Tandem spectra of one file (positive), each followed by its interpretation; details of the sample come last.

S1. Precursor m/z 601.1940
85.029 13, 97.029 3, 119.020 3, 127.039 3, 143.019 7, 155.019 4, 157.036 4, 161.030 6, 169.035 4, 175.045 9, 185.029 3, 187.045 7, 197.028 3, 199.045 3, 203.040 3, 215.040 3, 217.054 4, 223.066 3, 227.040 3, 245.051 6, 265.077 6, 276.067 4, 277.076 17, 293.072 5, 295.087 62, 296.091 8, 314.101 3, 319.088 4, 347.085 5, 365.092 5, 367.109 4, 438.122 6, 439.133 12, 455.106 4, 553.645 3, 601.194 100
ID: By mass alone: 97.029 C5H5O2+, 85.029 C4H5O2+. tR 18 s.

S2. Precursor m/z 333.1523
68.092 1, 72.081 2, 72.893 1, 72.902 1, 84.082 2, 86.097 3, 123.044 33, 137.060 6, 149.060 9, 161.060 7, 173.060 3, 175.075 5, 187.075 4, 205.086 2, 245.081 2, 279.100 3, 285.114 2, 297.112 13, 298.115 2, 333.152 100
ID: By mass alone: 123.044 C7H7O2+, 86.097 C5H12N+. tR 43 s.

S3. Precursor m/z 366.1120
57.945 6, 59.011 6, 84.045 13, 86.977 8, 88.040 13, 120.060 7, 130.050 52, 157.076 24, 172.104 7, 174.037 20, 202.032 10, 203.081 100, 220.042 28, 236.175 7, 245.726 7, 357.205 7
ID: Tentative composition C16H20N3O5S+. Confidence 0.66. tR 74 s.
Fragment ions: 84.045 = C4H6NO+; 88.040 = C3H6NO2+; 130.050 = C5H8NO3+; 157.076 = C10H9N2+; 174.037 = C10H8NS+ loss of C6H12N2O5; 202.032 = C11H8NOS+ loss of C5H12N2O4; 203.081 = C11H11N2O2+ loss of C5H9NO3S; 220.042 = C11H10NO2S+ loss of C5H10N2O3
Ranked candidates for C16H19N3O5S [M+H]+: CC(=O)NC(CSC(c1c[nH]c2ccccc12)C(N)C(=O)O)C(=O)O (in silico) 17%; other 83%

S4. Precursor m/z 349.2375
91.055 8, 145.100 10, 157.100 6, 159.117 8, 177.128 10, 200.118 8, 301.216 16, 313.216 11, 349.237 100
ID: Ion formula C21H33O4+; adduct and structure open. Confidence 1.00. tR 129 s.
Fragment ions: 91.055 = C7H7+; 157.100 = C12H13+ loss of C9H20O4; 159.117 = C12H15+ loss of C9H18O4; 177.128 = C12H17O+ loss of C9H16O3; 301.216 = C20H29O2+ loss of CH4O2; 313.216 = C21H29O2+ loss of 2 H2O; 349.237 = C21H33O4+ precursor
Ranked candidates: CC12CCC(O)CC1CCC1C2C(O)CC2(C)C1CCC2(O)C(=O)CO as [M+H-H2O]+ 30%; CC(=O)C1=CCC2C3CCC4CC(O)CCC4(C)C3C(O)C(O)C12C as [M+H]+ 4%; CC12CCC3C(CCC4CC(O)CCC43C)C1C(CC(=O)O)CC2=O as [M+H]+ 3%; other 63%

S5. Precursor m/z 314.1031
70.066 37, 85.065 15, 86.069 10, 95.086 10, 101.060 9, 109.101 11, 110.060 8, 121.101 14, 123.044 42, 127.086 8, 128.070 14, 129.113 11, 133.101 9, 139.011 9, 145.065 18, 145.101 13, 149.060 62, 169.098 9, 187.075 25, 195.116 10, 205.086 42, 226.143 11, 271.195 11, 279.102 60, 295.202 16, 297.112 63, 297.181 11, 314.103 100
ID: By mass alone: 145.101 C11H13+, 133.101 C10H13+, 123.044 C7H7O2+, 121.101 C9H13+, 110.060 C6H8NO+, 109.101 C8H13+, 101.060 C5H9O2+, 95.086 C7H11+, 85.065 C5H9O+, 70.066 C4H8N+. Commonly read as 70.066 (proline immonium), though other structures fit. tR 160 s.

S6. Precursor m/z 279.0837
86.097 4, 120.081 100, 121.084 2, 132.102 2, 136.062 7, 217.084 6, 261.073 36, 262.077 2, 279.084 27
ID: Neutral losses: H2O to 261.073. Candidate ion formulas, none certain: C10H11N6O4+ 0.73. If right, neutral C10H10N6O4, [M+H]+. Assuming C10H11N6O4+: peaks explained: 261.073 C10H9N6O3+, 217.084 C9H9N6O+, 136.062 C5H6N5+. tR 160 s.

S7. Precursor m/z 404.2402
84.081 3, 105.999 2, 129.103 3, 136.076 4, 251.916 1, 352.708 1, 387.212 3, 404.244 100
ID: Ion formula C21H35NNaO5+; adduct and structure open. Another ion of the same compound would help confirm this. tR 162 s.

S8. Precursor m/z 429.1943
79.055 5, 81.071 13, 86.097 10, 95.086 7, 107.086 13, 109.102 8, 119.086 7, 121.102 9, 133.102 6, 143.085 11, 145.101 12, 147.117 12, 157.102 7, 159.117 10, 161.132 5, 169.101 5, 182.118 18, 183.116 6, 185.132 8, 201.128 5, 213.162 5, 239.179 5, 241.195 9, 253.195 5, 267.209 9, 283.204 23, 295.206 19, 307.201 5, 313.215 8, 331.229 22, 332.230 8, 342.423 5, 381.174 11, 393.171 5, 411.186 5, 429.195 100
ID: By mass alone: 169.101 C13H13+, 161.132 C12H17+, 159.117 C12H15+, 157.102 C12H13+, 147.117 C11H15+, 145.101 C11H13+, 143.085 C11H11+, 133.102 C10H13+, 121.102 C9H13+, 119.086 C9H11+, 109.102 C8H13+, 107.086 C8H11+, 95.086 C7H11+, 86.097 C5H12N+, 81.071 C6H9+, 79.055 C6H7+. Commonly read as 86.097 (leucine or isoleucine immonium), though other structures fit. tR 164 s.

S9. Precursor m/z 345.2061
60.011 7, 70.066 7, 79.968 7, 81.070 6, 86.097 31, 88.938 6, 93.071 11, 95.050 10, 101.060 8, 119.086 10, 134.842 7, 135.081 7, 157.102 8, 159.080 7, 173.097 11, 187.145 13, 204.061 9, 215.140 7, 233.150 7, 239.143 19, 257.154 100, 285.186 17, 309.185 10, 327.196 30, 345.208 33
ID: Neutral losses: H2O to 327.196, C2H4O2 to 285.186. By mass alone: 135.081 C9H11O+, 119.086 C9H11+, 101.060 C5H9O2+, 95.050 C6H7O+, 86.097 C5H12N+, 81.070 C6H9+. Commonly read as 86.097 (leucine or isoleucine immonium), though other structures fit. tR 165 s.

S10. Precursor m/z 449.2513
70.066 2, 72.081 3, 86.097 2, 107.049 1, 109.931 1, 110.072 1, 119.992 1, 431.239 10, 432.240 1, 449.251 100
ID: By mass alone: 110.072 C5H8N3+, 107.049 C7H7O+, 86.097 C5H12N+, 72.081 C4H10N+, 70.066 C4H8N+. Commonly read as 86.097 (leucine or isoleucine immonium), 70.066 (proline immonium), though other structures fit. tR 166 s.

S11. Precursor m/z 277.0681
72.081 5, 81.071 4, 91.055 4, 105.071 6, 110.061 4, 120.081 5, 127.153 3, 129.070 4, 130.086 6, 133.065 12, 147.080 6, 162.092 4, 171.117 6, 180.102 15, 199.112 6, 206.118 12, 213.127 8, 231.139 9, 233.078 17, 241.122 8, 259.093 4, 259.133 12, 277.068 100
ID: Neutral losses: CO2 to 233.078. By mass alone: 147.080 C10H11O+, 105.071 C8H9+, 91.055 C7H7+, 72.081 C4H10N+. Commonly read as 91.055 (benzyl or tropylium), though other structures fit. tR 166 s.

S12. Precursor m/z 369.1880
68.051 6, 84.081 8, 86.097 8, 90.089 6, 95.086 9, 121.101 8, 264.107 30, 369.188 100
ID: By mass alone: 95.086 C7H11+, 86.097 C5H12N+, 84.081 C5H10N+. Commonly read as 86.097 (leucine or isoleucine immonium), 84.081 (lysine or pipecolate immonium), though other structures fit. tR 168 s.

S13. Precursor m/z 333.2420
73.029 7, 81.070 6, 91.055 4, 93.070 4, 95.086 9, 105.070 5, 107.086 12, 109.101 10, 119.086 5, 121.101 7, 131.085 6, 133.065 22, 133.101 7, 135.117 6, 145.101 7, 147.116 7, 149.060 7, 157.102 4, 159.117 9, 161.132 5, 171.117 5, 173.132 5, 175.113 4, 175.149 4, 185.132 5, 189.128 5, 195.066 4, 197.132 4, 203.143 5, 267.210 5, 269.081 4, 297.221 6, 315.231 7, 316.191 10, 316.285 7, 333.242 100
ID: Neutral losses: H2O to 315.231, 2 H2O to 297.221. By mass alone: 173.132 C13H17+, 171.117 C13H15+, 161.132 C12H17+, 159.117 C12H15+, 157.102 C12H13+, 145.101 C11H13+, 135.117 C10H15+, 133.101 C10H13+, 133.065 C9H9O+, 131.085 C10H11+, 121.101 C9H13+, 119.086 C9H11+, 109.101 C8H13+, 107.086 C8H11+, 105.070 C8H9+, 95.086 C7H11+, 93.070 C7H9+, 91.055 C7H7+, 81.070 C6H9+, 73.029 C3H5O2+. Commonly read as 91.055 (benzyl or tropylium), though other structures fit. tR 175 s.

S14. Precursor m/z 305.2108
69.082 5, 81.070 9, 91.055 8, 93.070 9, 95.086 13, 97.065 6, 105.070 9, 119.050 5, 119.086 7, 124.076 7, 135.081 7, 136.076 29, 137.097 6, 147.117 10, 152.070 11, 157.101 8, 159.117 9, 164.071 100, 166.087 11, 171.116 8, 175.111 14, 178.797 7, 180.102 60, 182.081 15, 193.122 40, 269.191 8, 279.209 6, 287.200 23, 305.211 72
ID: Ion formula C19H29O3+; adduct and structure open. Some main peaks are unassigned, so the spectrum may be mixed. tR 178 s.

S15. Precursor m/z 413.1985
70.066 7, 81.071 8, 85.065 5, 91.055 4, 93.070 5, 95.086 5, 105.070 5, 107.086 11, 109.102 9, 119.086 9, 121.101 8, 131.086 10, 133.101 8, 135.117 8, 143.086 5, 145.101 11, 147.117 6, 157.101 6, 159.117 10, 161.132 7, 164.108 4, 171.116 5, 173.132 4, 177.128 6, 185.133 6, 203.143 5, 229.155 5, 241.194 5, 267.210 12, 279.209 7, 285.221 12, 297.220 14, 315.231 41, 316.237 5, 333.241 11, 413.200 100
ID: By mass alone: 173.132 C13H17+, 164.108 C10H14NO+, 159.117 C12H15+, 157.101 C12H13+, 147.117 C11H15+, 145.101 C11H13+, 143.086 C11H11+, 135.117 C10H15+, 133.101 C10H13+, 131.086 C10H11+, 121.101 C9H13+, 119.086 C9H11+, 109.102 C8H13+, 107.086 C8H11+, 105.070 C8H9+, 95.086 C7H11+, 93.070 C7H9+, 91.055 C7H7+, 85.065 C5H9O+, 81.071 C6H9+. tR 180 s.

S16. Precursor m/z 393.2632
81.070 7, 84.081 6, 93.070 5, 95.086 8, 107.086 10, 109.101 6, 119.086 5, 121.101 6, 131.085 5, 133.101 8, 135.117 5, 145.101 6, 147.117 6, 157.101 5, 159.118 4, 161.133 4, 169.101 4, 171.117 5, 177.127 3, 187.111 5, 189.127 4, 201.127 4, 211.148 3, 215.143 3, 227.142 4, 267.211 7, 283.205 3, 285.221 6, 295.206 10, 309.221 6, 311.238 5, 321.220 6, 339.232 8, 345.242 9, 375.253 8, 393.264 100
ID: Neutral losses: H2O to 375.253, 3 H2O to 339.232. By mass alone: 171.117 C13H15+, 169.101 C13H13+, 161.133 C12H17+, 159.118 C12H15+, 147.117 C11H15+, 145.101 C11H13+, 135.117 C10H15+, 133.101 C10H13+, 131.085 C10H11+, 121.101 C9H13+, 119.086 C9H11+, 109.101 C8H13+, 107.086 C8H11+, 95.086 C7H11+, 93.070 C7H9+, 84.081 C5H10N+, 81.070 C6H9+. Commonly read as 84.081 (lysine or pipecolate immonium), though other structures fit. tR 188 s.

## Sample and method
Organism or sample type: Rattus norvegicus
Instrument: Q Exactive
Material: feces
Strain: Sprague Dawley
Latitude and longitude as deposited: 42.06 N, 87.67 W
Method: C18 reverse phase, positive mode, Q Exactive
Extract: methanol-water methanol-water (1:1)
Time: time point 2
Treatment: prebiotic diet (GOS and polydextrose)
Dataset: ONR Primary - Stool and Plasma
Tags: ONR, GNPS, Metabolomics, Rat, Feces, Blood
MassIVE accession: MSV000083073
